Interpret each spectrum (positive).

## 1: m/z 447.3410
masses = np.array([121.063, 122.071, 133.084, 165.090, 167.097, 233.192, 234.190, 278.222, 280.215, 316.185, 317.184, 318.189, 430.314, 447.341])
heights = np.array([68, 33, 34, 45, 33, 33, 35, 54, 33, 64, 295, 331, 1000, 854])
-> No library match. Candidate ion formulas, none certain: C23H47N2O6+ (60% of fragment height). Under C23H47N2O6+: assigned ions: 430.314 C23H44NO6+, 318.189 C15H28NO6+, 165.090 C10H13O2+. Mass differences fit NH3 to 430.314. Observed at 1.2 min.

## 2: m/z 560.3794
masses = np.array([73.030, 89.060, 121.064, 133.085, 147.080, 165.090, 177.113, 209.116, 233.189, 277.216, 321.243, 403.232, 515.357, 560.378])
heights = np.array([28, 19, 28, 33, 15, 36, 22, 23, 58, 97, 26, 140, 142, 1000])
label = ["", "C4H9O2+", "C8H9O+", "C6H13O3+", "C10H11O+", "C10H13O2+", "C8H17O4+", "C12H17O3+", "C16H25O+", "C18H29O2+", "C20H33O3+", "C20H35O8+", "C28H51O8+ (loss of CH3NO)", "C29H54NO9+ (precursor)"]
-> Likely formula C29H50O9 ([M+NH4]+, ion C29H54NO9+). Observed at 1.3 min.
Candidates for C29H50O9 [M+NH4]+, with the chance of each: CC(C)(C)CC(C)(C)c1ccc(OCCOCCOCCOCCOCCOCCOCCOC=O)cc1 (in silico) 0.12; not listed 0.88

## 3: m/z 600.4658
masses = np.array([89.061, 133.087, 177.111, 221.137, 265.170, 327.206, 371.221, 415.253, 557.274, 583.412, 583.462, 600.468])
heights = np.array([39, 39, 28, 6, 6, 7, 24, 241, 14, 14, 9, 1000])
label = ["C4H9O2+", "C6H13O3+", "", "", "", "", "", "C18H39O10+", "", "", "", "C30H66NO10+ (precursor)"]
-> Tentatively Polidocanol, CCCCCCCCCCCCOCCOCCOCCOCCOCCOCCOCCOCCOCCO or a related isomer (C30H62O10, [M+NH4]+). Likely class: Organooxygen compounds. Observed at 1.6 min.
Candidates for C30H62O10 [M+NH4]+, with the chance of each: Polidocanol, CCCCCCCCCCCCOCCOCCOCCOCCOCCOCCOCCOCCOCCO 0.70; not listed 0.30

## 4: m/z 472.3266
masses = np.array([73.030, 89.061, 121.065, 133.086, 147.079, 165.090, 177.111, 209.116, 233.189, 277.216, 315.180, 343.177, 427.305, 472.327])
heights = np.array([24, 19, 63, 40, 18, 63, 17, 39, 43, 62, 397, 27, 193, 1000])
label = ["", "", "C8H9O+", "", "", "C10H13O2+", "", "C12H17O3+", "C16H25O+", "C18H29O2+", "C16H27O6+", "C17H27O7+", "C24H43O6+ (loss of CH3NO)", "C25H46NO7+ (precursor)"]
-> Likely formula C25H42O7 ([M+NH4]+, ion C25H46NO7+). Likely class: Benzene and substituted derivatives. Observed at 1.4 min.
Candidates for C25H42O7 [M+NH4]+, with the chance of each: CC(C)(C)CC(C)(C)c1ccc(OCCOCCOCCOCCOCCOC=O)cc1 (in silico) 0.19; CCCCCCCCOCCOCCOCCOCCOCCOc1ccc(C=O)cc1 0.03; not listed 0.78

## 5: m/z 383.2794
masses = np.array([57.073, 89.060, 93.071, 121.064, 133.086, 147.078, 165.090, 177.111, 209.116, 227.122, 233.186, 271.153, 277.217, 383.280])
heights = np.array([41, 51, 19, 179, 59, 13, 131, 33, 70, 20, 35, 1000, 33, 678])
label = ["", "", "", "C8H9O+", "", "", "", "", "C12H17O3+", "", "", "C14H23O5+ from *c1ccc(OCCOCCOCCOCCO)cc1", "", "C22H39O5+ (precursor)"]
-> [M+H]+ of C22H38O5, probably Triton X-45(n=4), CC(C)(C)CC(C)(C)c1ccc(OCCOCCOCCOCCO)cc1. Likely class: Benzene and substituted derivatives. Observed at 1.3 min.
Candidates for C22H38O5 [M+H]+, with the chance of each: Triton X-45(n=4), CC(C)(C)CC(C)(C)c1ccc(OCCOCCOCCOCCO)cc1 0.72; not listed 0.28

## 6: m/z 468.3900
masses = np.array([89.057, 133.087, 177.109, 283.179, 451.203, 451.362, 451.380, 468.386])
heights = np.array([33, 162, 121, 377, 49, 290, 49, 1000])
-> Composition C24H54NO7+; not identified further. This scan alone may not settle the call. Observed at 1.7 min.

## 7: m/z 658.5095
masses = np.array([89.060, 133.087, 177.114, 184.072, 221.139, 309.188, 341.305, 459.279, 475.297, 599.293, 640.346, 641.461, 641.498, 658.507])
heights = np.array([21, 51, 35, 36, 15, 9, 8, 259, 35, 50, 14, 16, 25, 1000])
label = ["C4H9O2+", "C6H13O3+", "C11H15NO+•", "C9H12O4+•", "C10H21O5+", "", "", "C20H43O11+", "", "", "", "", "", "C33H72NO11+ (precursor)"]
-> Ion formula probably C33H72NO11+. Observed at 1.8 min.
Candidates for C33H68O11 [M+NH4]+, with the chance of each: CCCCCCCCCCCC(C)OCCOCCOCCOCCOCCOCCOCCOCCOCCOCCO 0.28; C13-Alcohol-10-ethoxylate, CCCCCCCCCCCCCOCCOCCOCCOCCOCCOCCOCCOCCOCCOCCO 0.10; not listed 0.62

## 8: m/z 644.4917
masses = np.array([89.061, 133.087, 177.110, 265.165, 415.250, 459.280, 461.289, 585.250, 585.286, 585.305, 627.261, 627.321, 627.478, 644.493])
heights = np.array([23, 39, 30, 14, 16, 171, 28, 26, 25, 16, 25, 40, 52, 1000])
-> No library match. No formula scored well. Small ions: 133.087 C6H13O3+, 89.061 C4H9O2+. Observed at 1.6 min.

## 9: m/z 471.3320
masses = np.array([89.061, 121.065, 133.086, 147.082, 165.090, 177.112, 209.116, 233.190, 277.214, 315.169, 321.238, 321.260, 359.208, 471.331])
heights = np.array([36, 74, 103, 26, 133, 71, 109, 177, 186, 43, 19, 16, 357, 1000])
label = ["", "C8H9O+", "", "", "", "", "C12H17O3+", "C16H25O+", "", "", "", "C24H33+", "C18H31O7+", "C26H47O7+ (precursor)"]
-> Tentatively CC(C)(C)CC(C)(C)c1ccc(OCCOCCOCCOCCOCCOCCO)cc1 (C26H46O7, [M+H]+). Likely class: Benzene and substituted derivatives. Observed at 1.1 min.
Candidates for C26H46O7 [M+H]+, with the chance of each: CC(C)(C)CC(C)(C)c1ccc(OCCOCCOCCOCCOCCOCCO)cc1 0.69; not listed 0.31

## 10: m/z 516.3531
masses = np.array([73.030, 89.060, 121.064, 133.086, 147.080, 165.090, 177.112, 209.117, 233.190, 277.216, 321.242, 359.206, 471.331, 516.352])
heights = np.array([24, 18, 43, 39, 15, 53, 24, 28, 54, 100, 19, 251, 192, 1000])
label = ["", "", "C8H9O+", "", "C10H11O+", "C10H13O2+", "", "C12H17O3+", "C16H25O+", "C18H29O2+", "C20H33O3+", "C18H31O7+", "C26H47O7+ (loss of CH3NO)", "C27H50NO8+ (precursor)"]
-> Ion formula probably C27H50NO8+. Observed at 1.3 min.
Candidates for C27H46O8 [M+NH4]+, with the chance of each: CC(C)(C)CC(C)(C)c1ccc(OCCOCCOCCOCCOCCOCCOC=O)cc1 (in silico) 0.17; not listed 0.83

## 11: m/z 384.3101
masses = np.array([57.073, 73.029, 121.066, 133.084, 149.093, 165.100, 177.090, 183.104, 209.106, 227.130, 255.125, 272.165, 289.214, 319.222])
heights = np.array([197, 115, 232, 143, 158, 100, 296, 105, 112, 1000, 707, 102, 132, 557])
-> Ion formula probably C22H42NO4+. Observed at 1.7 min.

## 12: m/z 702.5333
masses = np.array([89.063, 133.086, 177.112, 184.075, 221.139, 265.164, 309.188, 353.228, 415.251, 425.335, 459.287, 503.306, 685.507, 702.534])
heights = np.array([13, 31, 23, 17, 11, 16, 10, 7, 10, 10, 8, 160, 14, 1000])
label = ["", "C6H13O3+", "C8H17O4+", "C12H10NO+", "C10H21O5+", "C12H25O6+", "", "", "C18H39O10+", "", "", "C22H47O12+", "C35H73O12+ (loss of NH3)", "C35H76NO12+ (precursor)"]
-> Ion formula probably C35H76NO12+. Observed at 1.7 min.
Candidates for C35H72O12 [M+NH4]+, with the chance of each: CCCCCCCCCCCCCOCCOCCOCCOCCOCCOCCOCCOCCOCCOCCOCCO 0.13; CCCCCCCCCCCC(C)OCCOCCOCCOCCOCCOCCOCCOCCOCCOCCOCCO (in silico) 0.08; not listed 0.79

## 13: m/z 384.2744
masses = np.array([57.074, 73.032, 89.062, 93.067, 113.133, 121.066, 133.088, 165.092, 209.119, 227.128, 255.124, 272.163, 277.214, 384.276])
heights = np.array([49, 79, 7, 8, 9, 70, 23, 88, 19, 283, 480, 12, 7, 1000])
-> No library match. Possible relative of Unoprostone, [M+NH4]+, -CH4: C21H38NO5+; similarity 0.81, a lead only. Candidate ion formulas, none certain: C21H38NO5+ (74% of fragment height). Under C21H38NO5+: fragments: 255.124 C13H19O5+, 227.128 C12H19O4+, 209.119 C12H17O3+, 165.092 C10H13O2+, 121.066 C8H9O+. Observed at 1.4 min.

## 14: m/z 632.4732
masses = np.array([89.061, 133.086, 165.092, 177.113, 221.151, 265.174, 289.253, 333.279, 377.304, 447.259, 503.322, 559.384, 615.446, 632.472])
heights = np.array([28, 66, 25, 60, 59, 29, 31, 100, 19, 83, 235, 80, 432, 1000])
label = ["", "", "C10H13O2+", "", "", "", "C20H33O+", "C22H37O2+", "", "C22H39O9+", "C26H47O9+", "C30H55O9+ (loss of C4H11N)", "C34H63O9+ (loss of NH3)", "C34H66NO9+ (precursor)"]
-> Ion formula probably C34H66NO9+. Likely class: Benzene and substituted derivatives. Observed at 2.1 min.
Candidates for C34H62O9 [M+NH4]+, with the chance of each: CC(C)(C)CC(C)(C)c1ccc(OCCOCCOCCOCCOCCOCCOCCOCCO)c(C(C)(C)C)c1 (in silico) 0.10; CC(C)(C)c1ccc(OCCOCCOCCOCCOCCOCCOCCOCCO)c(C(C)(C)C)c1C(C)(C)C 0.07; CC(C)(C)c1cc(C(C)(C)C)c(OCCOCCOCCOCCOCCOCCOCCOCCO)c(C(C)(C)C)c1 (in silico) 0.03; not listed 0.80

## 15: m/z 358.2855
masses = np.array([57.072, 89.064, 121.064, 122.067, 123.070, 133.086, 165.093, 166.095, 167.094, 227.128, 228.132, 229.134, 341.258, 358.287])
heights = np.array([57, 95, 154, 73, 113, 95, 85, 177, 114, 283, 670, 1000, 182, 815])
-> Ion formula probably C20H38NO4+. What was isolated is the M+2 isotope of that ion. Observed at 1.2 min.

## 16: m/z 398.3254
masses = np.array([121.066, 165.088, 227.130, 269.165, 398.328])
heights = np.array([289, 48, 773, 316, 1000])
label = ["", "", "C12H19O4+", "", "C23H44NO4+ (precursor)"]
-> Likely formula C23H40O4 ([M+NH4]+, ion C23H44NO4+). This scan alone may not settle the call. Observed at 2.0 min.

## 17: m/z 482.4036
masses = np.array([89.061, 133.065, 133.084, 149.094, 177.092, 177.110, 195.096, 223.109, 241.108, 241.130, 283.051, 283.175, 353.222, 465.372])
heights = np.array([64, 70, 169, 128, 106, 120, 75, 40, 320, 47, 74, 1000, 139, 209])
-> Ion formula probably C25H56NO7+. This spectrum alone may not be enough to confirm it. Observed at 2.0 min.

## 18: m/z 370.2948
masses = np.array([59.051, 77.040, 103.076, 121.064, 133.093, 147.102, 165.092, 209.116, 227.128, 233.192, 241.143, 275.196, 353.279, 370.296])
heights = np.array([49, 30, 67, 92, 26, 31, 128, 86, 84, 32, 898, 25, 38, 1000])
label = ["", "", "C5H11O2+", "", "", "", "C10H13O2+", "", "C12H19O4+", "", "C13H21O4+", "", "", "C21H40NO4+ (precursor)"]
-> Likely formula C21H36O4 ([M+NH4]+, ion C21H40NO4+). This scan alone may not settle the call. Observed at 1.7 min.
Candidates for C21H36O4 [M+NH4]+, with the chance of each: CCCCCCC(C)(C)c1ccc(OCCOCCOCCO)cc1 0.22; COCCOCCOCCOc1ccc(C(C)(C)CC(C)(C)C)cc1 0.03; not listed 0.75

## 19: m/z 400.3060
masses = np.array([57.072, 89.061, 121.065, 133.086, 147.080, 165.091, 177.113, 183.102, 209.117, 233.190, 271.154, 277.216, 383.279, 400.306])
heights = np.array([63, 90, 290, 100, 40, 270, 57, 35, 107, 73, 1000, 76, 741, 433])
label = ["", "", "C8H9O+", "", "", "C10H13O2+", "", "", "C12H17O3+", "", "C14H23O5+", "", "C22H39O5+ (loss of NH3)", "C22H42NO5+ (precursor)"]
-> Tentatively Triton X-45(n=4), CC(C)(C)CC(C)(C)c1ccc(OCCOCCOCCOCCO)cc1 or a related isomer (C22H38O5, [M+NH4]+). Likely class: Benzene and substituted derivatives. Observed at 1.2 min.
Candidates for C22H38O5 [M+NH4]+, with the chance of each: Triton X-45(n=4), CC(C)(C)CC(C)(C)c1ccc(OCCOCCOCCOCCO)cc1 0.47; CCCCCC(C)(C)c1ccc(OCCOCCOCCOCCO)cc1 0.03; not listed 0.50

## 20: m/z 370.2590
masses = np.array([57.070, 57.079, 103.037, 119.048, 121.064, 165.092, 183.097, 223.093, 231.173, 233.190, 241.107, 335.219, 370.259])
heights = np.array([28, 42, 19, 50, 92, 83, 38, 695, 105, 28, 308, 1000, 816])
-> Ion formula probably C20H36NO5+. Observed at 1.1 min.

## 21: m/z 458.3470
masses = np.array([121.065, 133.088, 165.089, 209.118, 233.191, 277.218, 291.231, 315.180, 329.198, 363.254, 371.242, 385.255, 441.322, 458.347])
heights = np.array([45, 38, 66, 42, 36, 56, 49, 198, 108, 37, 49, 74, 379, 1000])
label = ["C8H9O+", "", "", "C12H17O3+", "C16H25O+", "", "", "C16H27O6+", "C17H29O6+", "C22H35O4+ (loss of C3H13NO2)", "C20H35O6+ (loss of C5H13N)", "", "C25H45O6+ (loss of NH3)", "C25H48NO6+ (precursor)"]
-> Tentatively COCCOCCOCCOCCOCCOc1ccc(C(C)(C)CC(C)(C)C)cc1 (C25H44O6, [M+NH4]+). Likely class: Benzene and substituted derivatives. Observed at 1.5 min.
Candidates for C25H44O6 [M+NH4]+, with the chance of each: COCCOCCOCCOCCOCCOc1ccc(C(C)(C)CC(C)(C)C)cc1 0.56; CCCCCCC(C)(C)c1ccc(OCCOCCOCCOCCOCCO)cc1 0.04; CCC(C)(C)CC(C)(C)c1ccc(OCCOCCOCCOCCOCCO)cc1 (in silico) 0.03; not listed 0.37

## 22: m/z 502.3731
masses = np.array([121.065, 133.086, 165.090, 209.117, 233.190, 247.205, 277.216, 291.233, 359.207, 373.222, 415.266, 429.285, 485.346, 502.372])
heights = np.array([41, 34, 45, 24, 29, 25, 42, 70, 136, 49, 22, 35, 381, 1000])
label = ["C8H9O+", "", "C10H13O2+", "C12H17O3+", "C16H25O+", "C17H27O+", "", "", "C18H31O7+", "C19H33O7+", "", "C23H41O7+ (loss of C4H11N)", "C27H49O7+ (loss of NH3)", "C27H52NO7+ (precursor)"]
-> Likely formula C27H48O7 ([M+NH4]+, ion C27H52NO7+). Likely class: Benzene and substituted derivatives. Observed at 1.4 min.
Candidates for C27H48O7 [M+NH4]+, with the chance of each: CCCCCCC(C)(C)c1ccc(OCCOCCOCCOCCOCCOCCO)cc1 0.13; CCCCCCCCCc1ccc(OCCOCCOCCOCCOCCOCCO)cc1 0.12; not listed 0.75

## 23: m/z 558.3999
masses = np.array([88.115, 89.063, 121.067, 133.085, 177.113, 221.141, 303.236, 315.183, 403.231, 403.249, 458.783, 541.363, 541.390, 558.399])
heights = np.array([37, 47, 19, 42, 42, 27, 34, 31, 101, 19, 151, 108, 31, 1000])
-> Ion formula probably C30H56NO8+. This ion alone may not settle the call. Observed at 1.5 min.

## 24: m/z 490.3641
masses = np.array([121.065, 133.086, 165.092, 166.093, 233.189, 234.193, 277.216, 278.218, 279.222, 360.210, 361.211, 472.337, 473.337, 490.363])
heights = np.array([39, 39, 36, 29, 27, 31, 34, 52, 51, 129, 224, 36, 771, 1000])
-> Ion formula probably C26H50NO7+. What was isolated is the M+2 isotope of that ion. Observed at 1.1 min.

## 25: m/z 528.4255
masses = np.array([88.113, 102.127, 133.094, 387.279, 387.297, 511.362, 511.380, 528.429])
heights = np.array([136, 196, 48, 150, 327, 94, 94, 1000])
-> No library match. Candidate ion formulas, none certain: C30H58NO6+ (53% of fragment height). Small ions: 102.127 C6H16N+, 88.113 C5H14N+. Observed at 1.5 min.

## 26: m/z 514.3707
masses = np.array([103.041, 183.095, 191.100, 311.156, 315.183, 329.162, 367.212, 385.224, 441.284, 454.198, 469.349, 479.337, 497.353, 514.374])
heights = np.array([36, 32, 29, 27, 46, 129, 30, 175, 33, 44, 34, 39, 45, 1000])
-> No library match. No formula scored well. Mass differences fit H2O + NH3 to 479.337, CH3NO to 469.349. Observed at 2.1 min.

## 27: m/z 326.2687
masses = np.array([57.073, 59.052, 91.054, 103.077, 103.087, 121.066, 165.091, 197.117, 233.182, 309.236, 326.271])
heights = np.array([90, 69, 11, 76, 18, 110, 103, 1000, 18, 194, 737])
label = ["", "", "", "", "", "C8H9O+", "C10H13O2+", "C11H17O3+", "", "", "C19H36NO3+ (precursor)"]
-> Likely formula C19H32O3 ([M+NH4]+, ion C19H36NO3+). Observed at 1.7 min.
Candidates for C19H32O3 [M+NH4]+, with the chance of each: COCCOCCOc1ccc(C(C)(C)CC(C)(C)C)cc1 (in silico) 0.14; not listed 0.86

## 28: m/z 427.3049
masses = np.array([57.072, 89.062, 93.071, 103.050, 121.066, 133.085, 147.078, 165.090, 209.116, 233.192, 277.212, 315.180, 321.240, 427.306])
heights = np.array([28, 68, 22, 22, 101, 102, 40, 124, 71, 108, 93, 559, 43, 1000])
label = ["", "", "", "", "C8H9O+", "", "", "", "C12H17O3+", "", "", "C16H27O6+", "", "C24H43O6+ (precursor)"]
-> Tentatively CC(C)(C)CC(C)(C)c1ccc(OCCOCCOCCOCCOCCO)cc1 (C24H42O6, [M+H]+). Likely class: Benzene and substituted derivatives. This scan alone may not settle the call. Observed at 1.1 min.
Candidates for C24H42O6 [M+H]+, with the chance of each: CC(C)(C)CC(C)(C)c1ccc(OCCOCCOCCOCCOCCO)cc1 0.65; not listed 0.35

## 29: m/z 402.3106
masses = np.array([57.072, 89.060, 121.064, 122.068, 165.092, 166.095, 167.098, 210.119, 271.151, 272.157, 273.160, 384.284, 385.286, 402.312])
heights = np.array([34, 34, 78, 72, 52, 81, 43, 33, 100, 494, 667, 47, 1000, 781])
label = ["", "", "C8H9O+", "", "C10H13O2+", "", "", "", "", "", "C16H21N2O2+", "", "C24H37N2O2+ (loss of NH3)", "C24H40N3O2+ (precursor)"]
-> Ion formula probably C24H40N3O2+. Observed at 1.2 min.

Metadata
Study design: Rats selectively bred for low (LCR) or high (HCR) running capacity were sampled at rest or after 10 minutes of exercise. Mitochondria isolated from gastrocnemius muscle were profiled by lipidomics-style LC-MS. The design compares exercise versus rest and the two lines.
Sample: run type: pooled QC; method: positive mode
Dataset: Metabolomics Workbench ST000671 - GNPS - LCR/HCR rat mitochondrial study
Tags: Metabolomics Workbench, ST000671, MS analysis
